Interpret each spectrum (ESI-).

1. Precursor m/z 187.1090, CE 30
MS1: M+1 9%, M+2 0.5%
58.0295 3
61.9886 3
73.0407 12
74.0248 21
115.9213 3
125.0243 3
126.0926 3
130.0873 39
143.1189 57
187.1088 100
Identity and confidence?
[M-H]- of C8H16N2O3; a weak lead is Gly-Leu, CC(C)CC(NC(=O)CN)C(=O)O or something close to it. Likely class: Carboxylic acids and derivatives. Estimated probability 0.58. Retention time: 1.9 min.
Chance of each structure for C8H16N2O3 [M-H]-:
- Gly-Leu, CC(C)CC(NC(=O)CN)C(=O)O 58%
- Gly-Ile, CCC(C)C(NC(=O)CN)C(=O)O 9%
- other 33%

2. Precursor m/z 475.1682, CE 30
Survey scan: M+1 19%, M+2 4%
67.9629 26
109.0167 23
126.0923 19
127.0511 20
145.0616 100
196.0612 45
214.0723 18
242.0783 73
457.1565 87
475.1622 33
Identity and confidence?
Fragment formulas: 457.1565 C18H25N4O10-, 145.0616 C5H9N2O3-. Best ion formula, uncertain: C18H27N4O11-. Estimated probability 0.57. Retention time: 2.3 min.

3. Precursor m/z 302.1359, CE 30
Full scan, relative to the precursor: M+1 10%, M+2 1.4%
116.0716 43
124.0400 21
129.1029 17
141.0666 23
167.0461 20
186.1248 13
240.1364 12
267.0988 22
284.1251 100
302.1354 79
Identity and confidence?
[M-H]- of C12H21N3O6; a weak lead is Glu-Gly-Val, CC(C)C(NC(=O)CNC(=O)C(N)CCC(=O)O)C(=O)O or something close to it. Estimated probability 0.50. Retention time: 2.4 min.
Chance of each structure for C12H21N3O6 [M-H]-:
- Glu-Gly-Val, CC(C)C(NC(=O)CNC(=O)C(N)CCC(=O)O)C(=O)O 34%
- other 66%

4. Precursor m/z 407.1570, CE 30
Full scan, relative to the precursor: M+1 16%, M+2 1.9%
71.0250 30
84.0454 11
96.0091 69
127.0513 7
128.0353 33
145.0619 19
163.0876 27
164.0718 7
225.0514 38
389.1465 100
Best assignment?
[M-H]- of C18H24N4O7; a weak lead is Phe-Asp-Gln, NC(=O)CCC(NC(=O)C(CC(=O)O)NC(=O)C(N)Cc1ccccc1)C(=O)O or something close to it. Likely class: Polypeptides. Estimated probability 0.52. Retention time: 2.5 min.
Chance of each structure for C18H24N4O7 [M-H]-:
- Phe-Asp-Gln, NC(=O)CCC(NC(=O)C(CC(=O)O)NC(=O)C(N)Cc1ccccc1)C(=O)O 36%
- other 64%

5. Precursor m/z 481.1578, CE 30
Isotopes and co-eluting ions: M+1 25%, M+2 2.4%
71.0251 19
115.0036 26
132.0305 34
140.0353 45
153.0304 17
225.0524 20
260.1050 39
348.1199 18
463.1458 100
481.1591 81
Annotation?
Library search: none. Tentative formulas, best first: C22H30N2O6PS-, score 0.75. Neutral losses: H2O to 463.1458. Low-mass fragments fit 153.0304 C6H5N2O3-, 140.0353 C6H6NO3-, 115.0036 C4H3O4-, 71.0251 C2H3N2O-. Retention time: 2.7 min.

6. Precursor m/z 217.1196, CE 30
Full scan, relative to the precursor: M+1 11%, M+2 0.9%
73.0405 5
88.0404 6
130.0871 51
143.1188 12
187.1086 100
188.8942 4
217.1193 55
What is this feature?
Peaks explained: 187.1086 C8H15N2O3-, 143.1188 C7H15N2O-, 130.0871 C6H12NO2-, 88.0404 C3H6NO2-, 73.0405 C2H5N2O-. [M-H]- of C9H18N2O4; probably Serylleucine, CC(C)CC(NC(=O)C(N)CO)C(=O)O or a near isomer. Likely class: Carboxylic acids and derivatives. Estimated probability 0.71. Retention time: 3.1 min.
Chance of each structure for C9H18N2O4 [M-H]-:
- Serylleucine, CC(C)CC(NC(=O)C(N)CO)C(=O)O 34%
- Ser-Ile, CCC(C)C(NC(=O)C(N)CO)C(=O)O 12%
- other 54%

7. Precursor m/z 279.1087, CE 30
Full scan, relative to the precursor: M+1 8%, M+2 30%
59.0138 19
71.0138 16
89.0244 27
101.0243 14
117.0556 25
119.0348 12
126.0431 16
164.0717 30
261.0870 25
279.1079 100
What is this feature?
Best ion formula, uncertain: C11H19O8-. Estimated probability 0.74. Retention time: 3.4 min.

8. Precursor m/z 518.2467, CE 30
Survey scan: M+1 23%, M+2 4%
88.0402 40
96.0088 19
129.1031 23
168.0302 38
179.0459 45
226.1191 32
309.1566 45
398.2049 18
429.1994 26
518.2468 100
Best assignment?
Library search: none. No formula scored well. Low-mass fragments fit 129.1031 C6H13N2O-, 96.0088 C4H2NO2-, 88.0402 C3H6NO2-. Retention time: 3.4 min.

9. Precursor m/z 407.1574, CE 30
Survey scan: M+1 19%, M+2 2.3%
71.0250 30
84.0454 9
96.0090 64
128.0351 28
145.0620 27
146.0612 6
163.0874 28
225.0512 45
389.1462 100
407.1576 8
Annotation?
Fragment formulas: 389.1462 C18H21N4O6-, 225.0512 C9H9N2O5-, 163.0874 C9H11N2O-, 128.0351 C5H6NO3-, 96.0090 C4H2NO2-, 71.0250 C2H3N2O-. [M-H]- of C18H24N4O7; a weak lead is Phe-Asp-Gln, NC(=O)CCC(NC(=O)C(CC(=O)O)NC(=O)C(N)Cc1ccccc1)C(=O)O or something close to it. Likely class: Polypeptides. Estimated probability 0.52. Retention time: 3.7 min.
Chance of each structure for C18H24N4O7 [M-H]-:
- Phe-Asp-Gln, NC(=O)CCC(NC(=O)C(CC(=O)O)NC(=O)C(N)Cc1ccccc1)C(=O)O 36%
- other 64%

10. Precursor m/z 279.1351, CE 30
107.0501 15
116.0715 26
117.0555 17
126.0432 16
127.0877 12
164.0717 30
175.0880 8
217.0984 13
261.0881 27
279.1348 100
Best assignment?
Peaks explained: 217.0984 C12H13N2O2-, 164.0717 C9H10NO2-, 127.0877 C6H11N2O-, 117.0555 C5H9O3-, 116.0715 C5H10NO2-, 107.0501 C7H7O-. Best ion formula, uncertain: C14H19N2O4-. Estimated probability 0.53. The spectrum may be mixed. Retention time: 3.7 min.

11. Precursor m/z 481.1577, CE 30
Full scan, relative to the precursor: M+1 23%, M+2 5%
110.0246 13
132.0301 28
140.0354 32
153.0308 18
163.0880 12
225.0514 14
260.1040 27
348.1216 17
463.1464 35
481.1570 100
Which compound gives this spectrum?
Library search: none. Tentative formulas, best first: C19H20F3N8O4-, score 0.84. Neutral losses: H2O to 463.1464. Low-mass fragments fit 153.0308 C6H5N2O3-, 140.0354 C6H6NO3-, 110.0246 C5H4NO2-. Retention time: 3.8 min.

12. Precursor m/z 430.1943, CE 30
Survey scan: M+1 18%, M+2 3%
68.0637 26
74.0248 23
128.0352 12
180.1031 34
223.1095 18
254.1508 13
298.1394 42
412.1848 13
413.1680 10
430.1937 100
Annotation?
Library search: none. No formula scored well. Neutral losses: NH3 to 413.1680. Low-mass fragments fit 128.0352 C5H6NO3-, 74.0248 C2H4NO2-. Possible markers: 74.0248 (glycinate). Retention time: 3.9 min.

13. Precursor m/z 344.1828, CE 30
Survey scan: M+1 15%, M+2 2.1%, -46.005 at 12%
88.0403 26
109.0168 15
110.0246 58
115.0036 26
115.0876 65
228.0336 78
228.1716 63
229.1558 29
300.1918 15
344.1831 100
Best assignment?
Best ion formula, uncertain: C15H26N3O6-. Estimated probability 0.53. Retention time: 4.0 min.

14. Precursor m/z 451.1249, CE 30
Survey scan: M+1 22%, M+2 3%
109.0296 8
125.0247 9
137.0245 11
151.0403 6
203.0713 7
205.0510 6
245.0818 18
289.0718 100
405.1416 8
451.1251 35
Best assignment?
Fragment formulas: 289.0718 C15H13O6-, 245.0818 C14H13O4-, 203.0713 C12H11O3-, 137.0245 C7H5O3-, 125.0247 C6H5O3-, 109.0296 C6H5O2-. [M-H]- of C21H24O11; a weak lead is Catechin 7-O-glucopyranoside, OCC1OC(Oc2cc(O)c3c(c2)OC(c2ccc(O)c(O)c2)C(O)C3)C(O)C(O)C1O or something close to it. Likely class: Flavonoids. Estimated probability 0.52. Retention time: 4.1 min.
Chance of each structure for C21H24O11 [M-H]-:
- Catechin 7-O-glucopyranoside, OCC1OC(Oc2cc(O)c3c(c2)OC(c2ccc(O)c(O)c2)C(O)C3)C(O)C(O)C1O 24%
- Catechin-5-O-glucoside, OCC1OC(Oc2cc(O)cc3c2CC(O)C(c2ccc(O)c(O)c2)O3)C(O)C(O)C1O 13%
- Catechin 4'-O-glucopyranoside, OCC1OC(Oc2ccc(C3Oc4cc(O)cc(O)c4CC3O)cc2O)C(O)C(O)C1O 5%
- Catechin 3'-glucoside, OCC1OC(Oc2cc(C3Oc4cc(O)cc(O)c4CC3O)ccc2O)C(O)C(O)C1O 4%
- OCC1OC(CO)(OC2Cc3c(O)cc(O)cc3OC2c2ccc(O)c(O)c2)C(O)C1O 3%
- other 51%

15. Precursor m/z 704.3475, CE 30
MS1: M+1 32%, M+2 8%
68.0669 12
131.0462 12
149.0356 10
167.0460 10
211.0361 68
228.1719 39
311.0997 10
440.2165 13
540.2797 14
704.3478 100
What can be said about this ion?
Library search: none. No formula scored well. Retention time: 4.3 min.

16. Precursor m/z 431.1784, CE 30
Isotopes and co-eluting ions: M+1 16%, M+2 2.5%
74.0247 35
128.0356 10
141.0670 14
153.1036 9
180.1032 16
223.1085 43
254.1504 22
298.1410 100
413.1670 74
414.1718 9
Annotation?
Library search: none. Tentative formulas, best first: C17H27N4O9-, score 0.84. Neutral losses: H2O to 413.1670. Low-mass fragments fit 153.1036 C8H13N2O-, 141.0670 C6H9N2O2-, 128.0356 C5H6NO3-, 74.0247 C2H4NO2-. Possible markers: 74.0247 (glycinate). Retention time: 4.3 min.

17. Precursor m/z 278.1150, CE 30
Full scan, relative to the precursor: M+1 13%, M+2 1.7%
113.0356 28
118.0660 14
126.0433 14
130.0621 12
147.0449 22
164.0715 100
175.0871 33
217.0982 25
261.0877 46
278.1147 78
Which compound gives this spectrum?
[M-H]- of C13H17N3O4; probably asparaginyl-phenylalanine, NC(=O)CC(N)C(=O)NC(Cc1ccccc1)C(=O)O or a near isomer. Likely class: Carboxylic acids and derivatives. Estimated probability 0.87. Retention time: 4.3 min.
Chance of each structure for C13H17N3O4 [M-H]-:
- asparaginyl-phenylalanine, NC(=O)CC(N)C(=O)NC(Cc1ccccc1)C(=O)O 87%
- other 13%

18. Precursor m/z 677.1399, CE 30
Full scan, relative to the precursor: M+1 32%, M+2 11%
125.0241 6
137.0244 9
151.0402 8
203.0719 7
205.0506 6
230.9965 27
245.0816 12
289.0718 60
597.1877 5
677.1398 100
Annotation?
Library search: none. No formula scored well. Low-mass fragments fit 125.0241 C6H5O3-. Retention time: 4.4 min.

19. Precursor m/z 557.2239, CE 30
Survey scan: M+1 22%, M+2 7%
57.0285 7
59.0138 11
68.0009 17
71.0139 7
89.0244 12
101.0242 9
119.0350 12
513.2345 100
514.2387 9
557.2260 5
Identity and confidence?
Main product ions: 513.2345 C25H37O11-, 89.0244 C3H5O3-. Best ion formula, uncertain: C26H37O13-. Estimated probability 0.74. Retention time: 4.4 min.
Chance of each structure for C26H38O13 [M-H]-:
- CC1=CC(OC2OC(CO)C(O)C(O)C2O)C(O)C2(C)C1CC1OC(=O)C(O)C3C(C)C(O)C4(O)OCC13C42 8%
- CC1CC(OC2OC(CO)C(O)C(O)C2O)C(=O)C2(C(=O)O)C1CC1OC(=O)CC3C(C)C(O)C(O)C2C13C (in silico) 5%
- other 87%

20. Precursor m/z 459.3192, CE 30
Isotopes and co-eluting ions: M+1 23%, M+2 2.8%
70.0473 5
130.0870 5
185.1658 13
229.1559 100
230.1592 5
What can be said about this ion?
Assigned ions: 229.1559 C11H21N2O3-, 185.1658 C10H21N2O-. Best ion formula, uncertain: C22H43N4O6-. Estimated probability 0.84. Retention time: 4.4 min.

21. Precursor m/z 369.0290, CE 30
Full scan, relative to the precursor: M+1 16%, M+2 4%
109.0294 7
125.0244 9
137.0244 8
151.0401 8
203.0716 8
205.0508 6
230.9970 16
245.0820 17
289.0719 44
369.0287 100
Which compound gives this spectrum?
[M-H]- of C15H14O9S; a weak lead is Catechin 3'-sulfate, O=S(=O)(O)Oc1cc(C2Oc3cc(O)cc(O)c3CC2O)ccc1O or something close to it. Likely class: Flavonoids. Estimated probability 0.52. Retention time: 4.4 min.

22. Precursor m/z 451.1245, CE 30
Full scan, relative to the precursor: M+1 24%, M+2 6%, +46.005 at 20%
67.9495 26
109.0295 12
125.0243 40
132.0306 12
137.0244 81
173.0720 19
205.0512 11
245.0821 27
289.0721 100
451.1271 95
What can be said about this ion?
Assigned ions: 289.0721 C15H13O6-, 137.0244 C7H5O3-, 125.0243 C6H5O3-. [M-H]- of C21H24O11; a weak lead is Catechin 7-O-glucopyranoside, OCC1OC(Oc2cc(O)c3c(c2)OC(c2ccc(O)c(O)c2)C(O)C3)C(O)C(O)C1O or something close to it. Likely class: Flavonoids. Estimated probability 0.52. Retention time: 4.5 min.
Chance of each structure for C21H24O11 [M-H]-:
- Catechin 7-O-glucopyranoside, OCC1OC(Oc2cc(O)c3c(c2)OC(c2ccc(O)c(O)c2)C(O)C3)C(O)C(O)C1O 36%
- Catechin-5-O-glucoside, OCC1OC(Oc2cc(O)cc3c2CC(O)C(c2ccc(O)c(O)c2)O3)C(O)C(O)C1O 13%
- Catechin 4'-O-glucopyranoside, OCC1OC(Oc2ccc(C3Oc4cc(O)cc(O)c4CC3O)cc2O)C(O)C(O)C1O 5%
- Catechin 3'-glucoside, OCC1OC(Oc2cc(C3Oc4cc(O)cc(O)c4CC3O)ccc2O)C(O)C(O)C1O 4%
- OCC1OC(CO)(OC2Cc3c(O)cc(O)cc3OC2c2ccc(O)c(O)c2)C(O)C1O 3%
- other 39%

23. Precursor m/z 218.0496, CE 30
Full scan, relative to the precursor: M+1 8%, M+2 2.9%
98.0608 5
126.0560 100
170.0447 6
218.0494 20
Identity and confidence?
Likely formula C8H13NO4S ([M-H]-, ion C8H12NO4S-). Likely class: Carboxylic acids and derivatives. Estimated probability 0.75. Retention time: 4.5 min.
Chance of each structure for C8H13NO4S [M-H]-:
- CSCCC(=O)C(=O)NC(C)C(=O)O (in silico) 9%
- 2-amino-7-methylsulfanyl-5,7-dioxoheptanoic acid, CSC(=O)CC(=O)CCC(N)C(=O)O 4%
- other 87%

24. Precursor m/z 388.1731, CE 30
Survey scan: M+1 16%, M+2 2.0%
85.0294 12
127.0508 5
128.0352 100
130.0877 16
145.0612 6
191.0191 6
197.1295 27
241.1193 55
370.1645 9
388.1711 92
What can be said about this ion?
Peaks explained: 241.1193 C11H17N2O4-, 197.1295 C10H17N2O2-, 145.0612 C5H9N2O3-, 130.0877 C6H12NO2-, 128.0352 C5H6NO3-, 85.0294 C4H5O2-. [M-H]- of C16H27N3O8; a weak lead is CC(C)CC(NC(=O)CCC(N)C(=O)O)C(=O)NC(CCC(=O)O)C(=O)O or something close to it. Likely class: Carboxylic acids and derivatives. Estimated probability 0.52. Retention time: 4.6 min.

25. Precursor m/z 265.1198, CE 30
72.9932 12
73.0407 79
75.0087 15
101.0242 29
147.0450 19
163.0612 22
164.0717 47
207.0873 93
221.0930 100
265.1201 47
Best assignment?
[M-H]- of C13H18N2O4; probably H-Thr-Phe-OH, CC(O)C(N)C(=O)NC(Cc1ccccc1)C(=O)O or a near isomer. Likely class: Carboxylic acids and derivatives. Estimated probability 0.87. The spectrum may be mixed. Retention time: 4.6 min.
Chance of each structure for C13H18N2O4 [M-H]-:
- H-Thr-Phe-OH, CC(O)C(N)C(=O)NC(Cc1ccccc1)C(=O)O 87%
- other 13%

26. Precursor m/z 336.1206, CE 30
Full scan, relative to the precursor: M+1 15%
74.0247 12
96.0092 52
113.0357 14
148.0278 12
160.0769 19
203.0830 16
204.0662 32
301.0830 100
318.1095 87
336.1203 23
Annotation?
[M-H]- of C15H19N3O6; probably Asp-Phe-Gly, NC(CC(=O)O)C(=O)NC(Cc1ccccc1)C(=O)NCC(=O)O or a near isomer. Estimated probability 0.70. Retention time: 4.6 min.
Chance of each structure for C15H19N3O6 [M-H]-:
- Asp-Phe-Gly, NC(CC(=O)O)C(=O)NC(Cc1ccccc1)C(=O)NCC(=O)O 70%
- other 30%

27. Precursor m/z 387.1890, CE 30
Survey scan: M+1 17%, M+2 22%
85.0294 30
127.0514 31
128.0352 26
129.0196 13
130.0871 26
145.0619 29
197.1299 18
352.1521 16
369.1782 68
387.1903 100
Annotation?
Best ion formula, uncertain: C16H27N4O7-. Estimated probability 0.84. Retention time: 4.6 min.
Chance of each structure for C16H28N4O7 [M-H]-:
- Leu-Glu-Gln, CC(C)CC(N)C(=O)NC(CCC(=O)O)C(=O)NC(CCC(N)=O)C(=O)O 15%
- Ile-Glu-Gln, CCC(C)C(N)C(=O)NC(CCC(=O)O)C(=O)NC(CCC(N)=O)C(=O)O 11%
- CC(C)CC(NC(=O)C(N)CCC(=O)NC(CCC(N)=O)C(=O)O)C(=O)O (in silico) 3%
- other 71%

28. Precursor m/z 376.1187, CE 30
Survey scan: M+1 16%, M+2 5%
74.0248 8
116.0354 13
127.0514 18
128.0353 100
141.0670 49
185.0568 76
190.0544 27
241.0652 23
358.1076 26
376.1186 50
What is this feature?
Best ion formula, uncertain: C14H22N3O7S-. Estimated probability 0.85. Retention time: 4.6 min.

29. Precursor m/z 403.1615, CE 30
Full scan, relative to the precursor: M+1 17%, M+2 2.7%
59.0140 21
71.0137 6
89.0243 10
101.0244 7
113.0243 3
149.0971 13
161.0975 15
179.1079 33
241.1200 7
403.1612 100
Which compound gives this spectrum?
Likely formula C18H28O10 ([M-H]-, ion C18H27O10-). Estimated probability 0.83. Retention time: 4.7 min.
Chance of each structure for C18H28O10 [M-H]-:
- CC(=CC=CCC(C)C(CC(=O)O)OC1OC(CO)C(O)C(O)C1O)C(=O)O 10%
- CC(=CC=CCC(C)C(O)CC(=O)O)C(=O)OC1OC(CO)C(O)C(O)C1O 10%
- other 80%

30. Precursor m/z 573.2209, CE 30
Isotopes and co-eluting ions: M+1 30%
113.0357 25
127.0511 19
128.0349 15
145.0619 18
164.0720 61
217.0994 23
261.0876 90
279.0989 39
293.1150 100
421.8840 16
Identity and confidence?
Best ion formula, uncertain: C27H33N4O10-. Estimated probability 0.54. Retention time: 4.8 min.

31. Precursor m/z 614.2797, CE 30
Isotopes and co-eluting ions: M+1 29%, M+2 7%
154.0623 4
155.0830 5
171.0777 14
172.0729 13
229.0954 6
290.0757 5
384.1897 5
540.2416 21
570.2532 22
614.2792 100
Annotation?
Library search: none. No formula scored well. Low-mass fragments fit 172.0729 C6H10N3O3-, 171.0777 C7H11N2O3-, 155.0830 C7H11N2O2-, 154.0623 C6H8N3O2-. Retention time: 4.8 min.

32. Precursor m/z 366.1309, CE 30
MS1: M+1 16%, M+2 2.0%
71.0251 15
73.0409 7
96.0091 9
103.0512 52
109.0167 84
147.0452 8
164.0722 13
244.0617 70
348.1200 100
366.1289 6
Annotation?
Peaks explained: 348.1200 C16H18N3O6-, 244.0617 C13H10NO4-, 103.0512 C3H7N2O2-, 71.0251 C2H3N2O-. [M-H]- of C16H21N3O7; a weak lead is Ser-Asp-Phe, NC(CO)C(=O)NC(CC(=O)O)C(=O)NC(Cc1ccccc1)C(=O)O or something close to it. Likely class: Polypeptides. Estimated probability 0.56. Retention time: 4.9 min.
Chance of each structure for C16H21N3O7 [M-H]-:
- Ser-Asp-Phe, NC(CO)C(=O)NC(CC(=O)O)C(=O)NC(Cc1ccccc1)C(=O)O 56%
- other 44%

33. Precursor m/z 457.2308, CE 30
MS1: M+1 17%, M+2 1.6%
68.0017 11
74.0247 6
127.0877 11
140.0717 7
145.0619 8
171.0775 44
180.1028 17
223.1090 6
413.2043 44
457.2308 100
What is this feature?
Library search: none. Tentative formulas, best first: C20H33N4O8-, score 0.57. Top candidate: [M-H]- of C20H34N4O8. Low-mass fragments fit 171.0775 C7H11N2O3-, 145.0619 C5H9N2O3-, 140.0717 C7H10NO2-, 127.0877 C6H11N2O-, 74.0247 C2H4NO2-. Retention time: 4.9 min.

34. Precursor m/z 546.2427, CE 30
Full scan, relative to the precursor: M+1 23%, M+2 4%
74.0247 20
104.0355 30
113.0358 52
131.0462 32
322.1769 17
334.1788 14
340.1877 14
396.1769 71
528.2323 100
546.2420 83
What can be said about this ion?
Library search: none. Tentative formulas, best first: C22H36N5O11-, score 0.60. Top candidate: [M-H]- of C22H37N5O11. If C22H36N5O11-: peaks explained: 528.2323 C22H34N5O10-, 396.1769 C18H26N3O7-, 131.0462 C4H7N2O3-, 113.0358 C4H5N2O2-, 104.0355 C3H6NO3-, 74.0247 C2H4NO2-. Neutral losses: H2O to 528.2323. Retention time: 4.9 min.

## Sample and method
Instrument: Thermo Scientific Q Exactive Plus
Repository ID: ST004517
